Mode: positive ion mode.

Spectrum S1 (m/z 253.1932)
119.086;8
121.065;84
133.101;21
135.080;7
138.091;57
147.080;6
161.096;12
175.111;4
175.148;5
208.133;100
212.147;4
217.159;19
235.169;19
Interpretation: By mass alone: 133.101 C10H13+, 121.065 C8H9O+, 119.086 C9H11+. No confident formula. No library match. Observed at 241 s.

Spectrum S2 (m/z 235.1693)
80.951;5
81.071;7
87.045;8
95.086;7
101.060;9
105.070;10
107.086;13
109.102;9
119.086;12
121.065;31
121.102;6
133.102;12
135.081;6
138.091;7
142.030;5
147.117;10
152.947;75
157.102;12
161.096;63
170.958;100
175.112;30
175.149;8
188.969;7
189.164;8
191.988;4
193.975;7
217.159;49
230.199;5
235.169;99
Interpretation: Ion formula C15H23O2+; adduct and structure open. Class: Prenol lipids. Estimated probability 1.00. Observed at 244 s.
Fragment ions: 81.071 C6H9+ (loss of C9H14O2) | 87.045 C4H7O2+ (loss of C11H16) | 95.086 C7H11+ (loss of C8H12O2) | 101.060 C5H9O2+ (loss of C10H14) | 105.070 C8H9+ (loss of C7H14O2) | 107.086 C8H11+ (loss of C7H12O2) | 109.102 C8H13+ (loss of C7H10O2) | 119.086 C9H11+ (loss of C6H12O2) | 121.065 C8H9O+ (loss of C7H14O) | 121.102 C9H13+ (loss of C6H10O2) | 133.102 C10H13+ (loss of C5H10O2) | 135.081 C9H11O+ (loss of C6H12O) | 147.117 C11H15+ (loss of C4H8O2) | 157.102 C12H13+ (loss of C3H10O2) | 161.096 C11H13O+ (loss of C4H10O) | 175.112 C12H15O+ (loss of C3H8O) | 175.149 C13H19+ (loss of C2H4O2) | 189.164 C14H21+ (loss of CH2O2) | 217.159 C15H21O+ (loss of H2O) | 235.169 C15H23O2+ (precursor)

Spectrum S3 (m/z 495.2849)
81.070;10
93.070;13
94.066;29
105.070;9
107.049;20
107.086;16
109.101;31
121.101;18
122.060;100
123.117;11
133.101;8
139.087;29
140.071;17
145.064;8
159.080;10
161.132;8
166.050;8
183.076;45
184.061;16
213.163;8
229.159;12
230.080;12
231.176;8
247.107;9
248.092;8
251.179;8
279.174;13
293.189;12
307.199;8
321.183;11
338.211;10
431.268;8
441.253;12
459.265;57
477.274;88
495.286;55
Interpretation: C29H39N2O5+; most likely C29H38N2O5 as [M+H]+. No structure assigned. Estimated probability 0.86. Observed at 389 s.
Fragment ions: 81.070 C6H9+ | 93.070 C7H9+ | 94.066 C6H8N+ | 105.070 C8H9+ | 107.049 C7H7O+ | 107.086 C8H11+ | 109.101 C8H13+ | 121.101 C9H13+ | 122.060 C7H8NO+ | 123.117 C9H15+ | 133.101 C10H13+ | 139.087 C7H11N2O+ | 140.071 C7H10NO2+ | 145.064 C10H9O+ | 159.080 C11H11O+ | 161.132 C12H17+ | 166.050 C8H8NO3+ | 183.076 C8H11N2O3+ | 184.061 C8H10NO4+ | 229.159 C16H21O+ | 231.176 C16H23O+ | 247.107 C13H15N2O3+ | 248.092 C13H14NO4+ | 251.179 C19H23+ | 279.174 C20H23O+ | 338.211 C22H28NO2+ (loss of C7H11NO3) | 441.253 C29H33N2O2+ (loss of 3 H2O) | 459.265 C29H35N2O3+ (loss of 2 H2O) | 477.274 C29H37N2O4+ (loss of H2O) | 495.286 C29H39N2O5+ (precursor)

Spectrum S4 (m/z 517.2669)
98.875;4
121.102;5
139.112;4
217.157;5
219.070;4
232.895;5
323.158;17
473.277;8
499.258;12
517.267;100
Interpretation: C29H38N2NaO5+; most likely C29H38N2O5 as [M+Na]+. No structure assigned. This ion alone may not settle the call. Estimated probability 0.82. Observed at 391 s.
Fragment ions: 121.102 C9H13+ | 139.112 C9H15O+ | 217.157 C13H22NaO+ | 323.158 C14H24N2NaO5+ (loss of C15H14) | 473.277 C28H38N2NaO3+ (loss of CO2) | 499.258 C29H36N2NaO4+ (loss of H2O) | 517.267 C29H38N2NaO5+ (precursor)

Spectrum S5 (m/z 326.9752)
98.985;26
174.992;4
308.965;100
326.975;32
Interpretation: Likely inorganic or metal-containing ion. Estimated probability 0.65. Observed at 404 s.

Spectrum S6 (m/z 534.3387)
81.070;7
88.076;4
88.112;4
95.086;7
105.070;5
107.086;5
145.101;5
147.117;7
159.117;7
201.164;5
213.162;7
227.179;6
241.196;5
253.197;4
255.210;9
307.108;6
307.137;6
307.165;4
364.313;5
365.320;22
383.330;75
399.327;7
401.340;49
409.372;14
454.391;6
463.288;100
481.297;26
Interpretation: By mass alone: 159.117 C12H15+, 147.117 C11H15+, 95.086 C7H11+, 81.070 C6H9+. No confident formula. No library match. Observed at 413 s.

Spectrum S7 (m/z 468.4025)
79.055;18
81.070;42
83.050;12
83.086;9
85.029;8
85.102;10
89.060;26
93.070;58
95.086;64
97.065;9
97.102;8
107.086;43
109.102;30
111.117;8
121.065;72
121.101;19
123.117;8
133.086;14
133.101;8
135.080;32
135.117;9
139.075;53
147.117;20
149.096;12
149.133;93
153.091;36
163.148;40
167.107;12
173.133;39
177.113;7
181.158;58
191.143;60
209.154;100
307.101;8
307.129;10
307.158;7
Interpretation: C28H54NO4+; most likely C28H50O4 as [M+NH4]+. No structure assigned. Estimated probability 0.79. Observed at 426 s.
Fragment ions: 79.055 C6H7+ | 81.070 C6H9+ | 83.050 C5H7O+ | 83.086 C6H11+ | 85.029 C4H5O2+ | 85.102 C6H13+ | 93.070 C7H9+ | 95.086 C7H11+ | 97.065 C6H9O+ | 97.102 C7H13+ | 107.086 C8H11+ | 109.102 C8H13+ | 111.117 C8H15+ | 121.065 C8H9O+ | 121.101 C9H13+ | 123.117 C9H15+ | 133.101 C10H13+ | 135.080 C9H11O+ | 135.117 C10H15+ | 139.075 C8H11O2+ | 147.117 C11H15+ | 149.096 C10H13O+ | 149.133 C11H17+ | 153.091 C9H13O2+ | 163.148 C12H19+ | 167.107 C10H15O2+ | 173.133 C13H17+ | 181.158 C12H21O+ | 191.143 C13H19O+ | 209.154 C13H21O2+

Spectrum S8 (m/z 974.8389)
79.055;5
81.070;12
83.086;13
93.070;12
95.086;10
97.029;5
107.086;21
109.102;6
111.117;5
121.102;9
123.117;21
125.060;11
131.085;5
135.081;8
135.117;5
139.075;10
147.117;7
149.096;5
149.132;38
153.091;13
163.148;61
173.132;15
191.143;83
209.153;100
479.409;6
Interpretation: [M+NH4]+ of C60H108O8; a weak lead is CCCCCCCCC=CCCCCCCCC(=O)OC(CO)C1OCC(OC(=O)CCCCCCCC=CCCCCCCCC)C1OC(=O)CCCCCCCC=CCCCCCCCC or something close to it. Estimated probability 0.52. Observed at 454 s.
Fragment ions: 79.055 C6H7+ | 81.070 C6H9+ | 83.086 C6H11+ | 93.070 C7H9+ | 95.086 C7H11+ | 97.029 C5H5O2+ | 107.086 C8H11+ | 109.102 C8H13+ | 111.117 C8H15+ | 121.102 C9H13+ | 123.117 C9H15+ | 125.060 C7H9O2+ | 131.085 C10H11+ | 135.081 C9H11O+ | 135.117 C10H15+ | 139.075 C8H11O2+ | 147.117 C11H15+ | 149.096 C10H13O+ | 149.132 C11H17+ | 153.091 C9H13O2+ | 163.148 C12H19+ | 173.132 C13H17+ | 191.143 C13H19O+ | 209.153 C13H21O2+ | 479.409 C30H55O4+
Candidates for C60H108O8 [M+NH4]+, with the chance of each: Anhydrosorbitol trioleate, CCCCCCCCC=CCCCCCCCC(=O)OCC(OC(=O)CCCCCCCC=CCCCCCCCC)C1OCC(O)C1OC(=O)CCCCCCCC=CCCCCCCCC 0.30 | CCCCCCCCC=CCCCCCCCC(=O)OCC(O)C1OCC(OC(=O)CCCCCCCC=CCCCCCCCC)C1OC(=O)CCCCCCCC=CCCCCCCCC 0.16 | CCCCCCCCC=CCCCCCCCC(=O)OC(CO)C1OCC(OC(=O)CCCCCCCC=CCCCCCCCC)C1OC(=O)CCCCCCCC=CCCCCCCCC 0.09 | CCCCCCCCC=CCCCCCCCC(=O)OCC1COC(C(CO)OC(=O)CCCCCCC=CCCCCCCCC)C1OC(=O)CCCCCCCC=CCCCCCCCC 0.05 | something else 0.40

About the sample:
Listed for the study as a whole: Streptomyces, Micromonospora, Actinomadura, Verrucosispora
Mass spectrometer: Q Exactive
Study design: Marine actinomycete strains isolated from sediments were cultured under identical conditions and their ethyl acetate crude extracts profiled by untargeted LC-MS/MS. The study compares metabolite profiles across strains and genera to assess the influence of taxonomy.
Sample metadata: material: bacterial culture crude extract; extract: ethyl acetate; strain: PTE-041; time: 7 days; medium: medium A1; method: Q Exactive, C18, positive mode
Project: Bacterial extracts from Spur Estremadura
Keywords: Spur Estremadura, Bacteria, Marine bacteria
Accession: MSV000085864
